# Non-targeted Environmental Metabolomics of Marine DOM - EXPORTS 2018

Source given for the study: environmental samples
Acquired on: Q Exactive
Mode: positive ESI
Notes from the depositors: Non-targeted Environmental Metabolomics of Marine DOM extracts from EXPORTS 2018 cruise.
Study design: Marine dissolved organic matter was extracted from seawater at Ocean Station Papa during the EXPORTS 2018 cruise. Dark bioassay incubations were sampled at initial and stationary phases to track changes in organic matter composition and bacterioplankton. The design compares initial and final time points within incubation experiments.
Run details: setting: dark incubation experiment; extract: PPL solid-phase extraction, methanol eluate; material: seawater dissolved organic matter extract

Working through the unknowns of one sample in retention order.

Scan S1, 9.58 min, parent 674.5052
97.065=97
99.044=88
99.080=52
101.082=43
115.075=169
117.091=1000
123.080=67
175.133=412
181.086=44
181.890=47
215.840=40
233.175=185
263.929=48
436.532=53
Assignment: [M+NH4]+ of C33H68O12; best candidate, uncertain: PPG (11), CC(O)COC(C)COC(C)COC(C)COC(C)COC(C)COC(C)COC(C)COC(C)COC(C)COC(C)CO. Class: Organooxygen compounds. Estimated probability 0.69.
Peak assignments: 233.175: C12H25O4+ | 181.086: C10H13O3+ | 175.133: C9H19O3+ | 117.091: C6H13O2+ | 115.075: C6H11O2+ | 99.080: C6H11O+ | 99.044: C5H7O2+ | 97.065: C6H9O+
Chance of each structure for C33H68O12 [M+NH4]+: PPG (11), CC(O)COC(C)COC(C)COC(C)COC(C)COC(C)COC(C)COC(C)COC(C)COC(C)COC(C)CO (0.69) | something else (0.31)

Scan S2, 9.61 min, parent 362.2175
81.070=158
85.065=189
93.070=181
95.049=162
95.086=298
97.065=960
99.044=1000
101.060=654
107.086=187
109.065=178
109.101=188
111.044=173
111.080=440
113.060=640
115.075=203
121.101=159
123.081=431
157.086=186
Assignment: C17H32NO7+; most likely C17H28O7 as [M+NH4]+. No structure assigned. Estimated probability 0.83.
Peak assignments: 157.086: C8H13O3+ | 121.101: C9H13+ | 115.075: C6H11O2+ | 113.060: C6H9O2+ | 111.080: C7H11O+ | 111.044: C6H7O2+ | 109.101: C8H13+ | 109.065: C7H9O+ | 107.086: C8H11+ | 101.060: C5H9O2+ | 99.044: C5H7O2+ | 97.065: C6H9O+ | 95.086: C7H11+ | 95.049: C6H7O+ | 93.070: C7H9+ | 85.065: C5H9O+ | 81.070: C6H9+

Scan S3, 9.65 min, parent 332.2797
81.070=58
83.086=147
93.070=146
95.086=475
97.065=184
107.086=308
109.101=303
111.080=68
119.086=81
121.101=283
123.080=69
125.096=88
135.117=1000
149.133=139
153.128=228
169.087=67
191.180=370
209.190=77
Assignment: C18H38NO4+; most likely C18H34O4 as [M+NH4]+. No structure assigned. Estimated probability 0.88.
Peak assignments: 169.087: C9H13O3+ | 153.128: C10H17O+ | 149.133: C11H17+ | 135.117: C10H15+ | 125.096: C8H13O+ | 121.101: C9H13+ | 119.086: C9H11+ | 111.080: C7H11O+ | 109.101: C8H13+ | 107.086: C8H11+ | 97.065: C6H9O+ | 95.086: C7H11+ | 93.070: C7H9+ | 83.086: C6H11+ | 81.070: C6H9+
Chance of each structure for C18H34O4 [M+NH4]+: CC(C)CC(C)(C#CC(C)(CC(C)C)OCCO)OCCO (0.29) | something else (0.71)

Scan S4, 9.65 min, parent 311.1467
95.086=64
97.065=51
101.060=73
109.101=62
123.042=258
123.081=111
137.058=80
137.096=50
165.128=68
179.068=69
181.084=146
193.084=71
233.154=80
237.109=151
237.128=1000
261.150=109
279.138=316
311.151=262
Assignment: Best ion formula, uncertain: C14H24NaO6+. Some main peaks are unassigned, so the spectrum may be mixed.

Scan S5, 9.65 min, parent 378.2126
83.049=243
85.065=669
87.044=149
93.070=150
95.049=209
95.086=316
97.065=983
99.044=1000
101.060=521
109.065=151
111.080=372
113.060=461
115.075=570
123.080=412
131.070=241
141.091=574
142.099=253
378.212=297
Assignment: The ion is C17H32NO8+. This scan alone may not settle the call. Estimated probability 0.92.
Peak assignments: 378.212: precursor | 141.091: C8H13O2+ | 131.070: C6H11O3+ | 115.075: C6H11O2+ | 113.060: C6H9O2+ | 111.080: C7H11O+ | 109.065: C7H9O+ | 101.060: C5H9O2+ | 99.044: C5H7O2+ | 97.065: C6H9O+ | 95.086: C7H11+ | 95.049: C6H7O+ | 93.070: C7H9+ | 87.044: C4H7O2+ | 85.065: C5H9O+ | 83.049: C5H7O+

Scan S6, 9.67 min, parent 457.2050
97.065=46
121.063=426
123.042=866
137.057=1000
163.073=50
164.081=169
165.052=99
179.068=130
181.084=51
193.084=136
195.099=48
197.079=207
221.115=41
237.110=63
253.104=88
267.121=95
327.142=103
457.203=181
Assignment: C20H34NaO10+; most likely C20H34O10 as [M+Na]+. No structure assigned. Estimated probability 0.84.
Peak assignments: 457.203: precursor | 327.142: C14H24NaO7+ | 267.121: C12H20NaO5+ | 253.104: C11H18NaO5+ | 237.110: C11H18NaO4+ | 221.115: C11H18NaO3+ | 197.079: C8H14NaO4+ | 195.099: C9H16NaO3+ | 193.084: C9H14NaO3+ | 181.084: C8H14NaO3+ | 179.068: C8H12NaO3+ | 165.052: C7H10NaO3+ | 163.073: C8H12NaO2+ | 137.057: C6H10NaO2+ | 123.042: C5H8NaO2+ | 121.063: C6H10NaO+ | 97.065: C6H9O+

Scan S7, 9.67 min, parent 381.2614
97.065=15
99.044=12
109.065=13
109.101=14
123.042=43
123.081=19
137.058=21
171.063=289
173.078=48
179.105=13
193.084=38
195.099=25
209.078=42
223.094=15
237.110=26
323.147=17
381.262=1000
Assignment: Best ion formula, uncertain: C20H38NaO5+. Estimated probability 0.62.
Peak assignments: 381.262: precursor | 237.110: C11H18NaO4+ | 223.094: C10H16NaO4+ | 209.078: C9H14NaO4+ | 195.099: C9H16NaO3+ | 193.084: C9H14NaO3+ | 179.105: C9H16NaO2+ | 173.078: C6H14NaO4+ | 171.063: C6H12NaO4+ | 137.058: C6H10NaO2+ | 123.042: C5H8NaO2+ | 109.101: C8H13+ | 109.065: C7H9O+ | 99.044: C5H7O2+ | 97.065: C6H9O+

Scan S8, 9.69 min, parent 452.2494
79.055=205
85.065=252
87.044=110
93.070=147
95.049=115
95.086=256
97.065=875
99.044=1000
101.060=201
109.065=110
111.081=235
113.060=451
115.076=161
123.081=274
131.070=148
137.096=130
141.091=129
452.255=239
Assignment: C20H38NO10+; most likely C20H34O10 as [M+NH4]+. No structure assigned. Estimated probability 0.76.
Peak assignments: 452.255: precursor | 141.091: C8H13O2+ | 137.096: C9H13O+ | 131.070: C6H11O3+ | 115.076: C6H11O2+ | 113.060: C6H9O2+ | 111.081: C7H11O+ | 109.065: C7H9O+ | 101.060: C5H9O2+ | 99.044: C5H7O2+ | 97.065: C6H9O+ | 95.086: C7H11+ | 95.049: C6H7O+ | 93.070: C7H9+ | 87.044: C4H7O2+ | 85.065: C5H9O+ | 79.055: C6H7+

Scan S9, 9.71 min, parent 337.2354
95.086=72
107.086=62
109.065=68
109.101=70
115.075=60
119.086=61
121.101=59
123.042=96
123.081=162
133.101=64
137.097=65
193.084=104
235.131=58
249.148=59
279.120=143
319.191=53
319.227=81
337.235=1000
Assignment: C18H34NaO4+; most likely C18H34O4 as [M+Na]+. No structure assigned. This scan alone may not settle the call. Estimated probability 0.84.
Peak assignments: 337.235: precursor | 235.131: C12H20NaO3+ | 193.084: C9H14NaO3+ | 137.097: C9H13O+ | 133.101: C10H13+ | 123.042: C5H8NaO2+ | 121.101: C9H13+ | 119.086: C9H11+ | 115.075: C6H11O2+ | 109.101: C8H13+ | 109.065: C7H9O+ | 107.086: C8H11+ | 95.086: C7H11+

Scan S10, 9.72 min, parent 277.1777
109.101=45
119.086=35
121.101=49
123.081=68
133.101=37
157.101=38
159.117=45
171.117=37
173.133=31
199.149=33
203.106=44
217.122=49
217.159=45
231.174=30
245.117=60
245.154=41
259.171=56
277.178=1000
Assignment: C15H26NaO3+; most likely C15H26O3 as [M+Na]+. No structure assigned. This scan alone may not settle the call. Estimated probability 0.83.
Peak assignments: 277.178: precursor | 217.159: C15H21O+ (loss of H5NaO2) | 199.149: C15H19+ (loss of H7NaO3) | 173.133: C13H17+ | 171.117: C13H15+ | 159.117: C12H15+ | 157.101: C12H13+ | 133.101: C10H13+ | 121.101: C9H13+ | 119.086: C9H11+ | 109.101: C8H13+

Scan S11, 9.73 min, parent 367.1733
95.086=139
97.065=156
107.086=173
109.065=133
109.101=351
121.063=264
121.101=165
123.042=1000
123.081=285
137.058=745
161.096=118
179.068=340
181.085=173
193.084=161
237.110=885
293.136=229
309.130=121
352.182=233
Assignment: Best ion formula, uncertain: C17H28NaO7+. Estimated probability 0.76.
Peak assignments: 309.130: C14H22NaO6+ (loss of C3H6O) | 293.136: C14H22NaO5+ (loss of C3H6O2) | 237.110: C11H18NaO4+ | 193.084: C9H14NaO3+ | 179.068: C8H12NaO3+ | 161.096: C11H13O+ | 137.058: C6H10NaO2+ | 123.042: C5H8NaO2+ | 121.101: C9H13+ | 121.063: C6H10NaO+ | 109.101: C8H13+ | 109.065: C7H9O+ | 107.086: C8H11+ | 97.065: C6H9O+ | 95.086: C7H11+

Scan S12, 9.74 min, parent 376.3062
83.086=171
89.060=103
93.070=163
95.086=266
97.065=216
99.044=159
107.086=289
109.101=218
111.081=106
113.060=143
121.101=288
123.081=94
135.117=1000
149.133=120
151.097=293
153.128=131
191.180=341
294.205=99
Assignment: C20H42NO5+; most likely C20H38O5 as [M+NH4]+. No structure assigned. Estimated probability 0.87.
Peak assignments: 191.180: C14H23+ | 153.128: C10H17O+ | 151.097: C6H15O4+ | 149.133: C11H17+ | 135.117: C10H15+ | 121.101: C9H13+ | 113.060: C6H9O2+ | 111.081: C7H11O+ | 109.101: C8H13+ | 107.086: C8H11+ | 99.044: C5H7O2+ | 97.065: C6H9O+ | 95.086: C7H11+ | 93.070: C7H9+ | 83.086: C6H11+

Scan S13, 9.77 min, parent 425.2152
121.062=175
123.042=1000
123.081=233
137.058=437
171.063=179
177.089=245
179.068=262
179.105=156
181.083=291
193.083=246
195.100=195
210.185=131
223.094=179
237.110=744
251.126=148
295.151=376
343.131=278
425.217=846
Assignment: C20H34NaO8+; most likely C20H34O8 as [M+Na]+. No structure assigned. Estimated probability 0.89.
Peak assignments: 425.217: precursor | 295.151: C14H24NaO5+ | 251.126: C12H20NaO4+ | 237.110: C11H18NaO4+ | 223.094: C10H16NaO4+ | 195.100: C9H16NaO3+ | 193.083: C9H14NaO3+ | 181.083: C8H14NaO3+ | 179.105: C9H16NaO2+ | 179.068: C8H12NaO3+ | 177.089: C9H14NaO2+ | 171.063: C6H12NaO4+ | 137.058: C6H10NaO2+ | 123.042: C5H8NaO2+ | 121.062: C6H10NaO+

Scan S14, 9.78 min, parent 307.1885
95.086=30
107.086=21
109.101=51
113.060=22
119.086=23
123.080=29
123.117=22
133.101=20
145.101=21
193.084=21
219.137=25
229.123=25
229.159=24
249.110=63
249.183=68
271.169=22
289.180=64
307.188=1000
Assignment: C16H28NaO4+; most likely C16H28O4 as [M+Na]+. No structure assigned. This scan alone may not settle the call. Estimated probability 0.72.
Peak assignments: 307.188: precursor | 249.183: C14H26NaO2+ (loss of C2H2O2) | 249.110: C12H18NaO4+ (loss of C4H10) | 229.159: C16H21O+ (loss of H7NaO3) | 193.084: C9H14NaO3+ | 145.101: C11H13+ | 133.101: C10H13+ | 123.117: C9H15+ | 119.086: C9H11+ | 113.060: C6H9O2+ | 109.101: C8H13+ | 107.086: C8H11+ | 95.086: C7H11+

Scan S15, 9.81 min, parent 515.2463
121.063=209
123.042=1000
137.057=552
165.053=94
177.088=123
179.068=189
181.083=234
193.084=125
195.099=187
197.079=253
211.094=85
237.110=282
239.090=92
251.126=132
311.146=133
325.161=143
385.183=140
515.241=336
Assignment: C23H40NaO11+; most likely C23H40O11 as [M+Na]+. No structure assigned. Estimated probability 0.73.
Peak assignments: 515.241: precursor | 385.183: C17H30NaO8+ | 325.161: C15H26NaO6+ | 251.126: C12H20NaO4+ | 239.090: C10H16NaO5+ | 237.110: C11H18NaO4+ | 211.094: C9H16NaO4+ | 197.079: C8H14NaO4+ | 195.099: C9H16NaO3+ | 193.084: C9H14NaO3+ | 181.083: C8H14NaO3+ | 179.068: C8H12NaO3+ | 177.088: C9H14NaO2+ | 165.053: C7H10NaO3+ | 137.057: C6H10NaO2+ | 123.042: C5H8NaO2+ | 121.063: C6H10NaO+
